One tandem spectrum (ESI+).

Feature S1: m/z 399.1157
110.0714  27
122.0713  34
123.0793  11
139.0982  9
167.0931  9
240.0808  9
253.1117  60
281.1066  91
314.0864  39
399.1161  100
Fragments with one fitting formula: 167.0931 C7H11N4O+, 139.0982 C6H11N4+, 122.0713 C6H8N3+, 110.0714 C5H8N3+. Possible markers: 110.0714 (histidine immonium). Formula candidates: C16H23N4O4S2+ 0.42. Eluted at 169 s.

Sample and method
Sample origin: Pseudo-nitzschia galaxiae
Instrument: Q-Exactive
Extract: unfiltered
Material: culture dissolved organic matter
Project: Pseudonitzschia Metabolomes
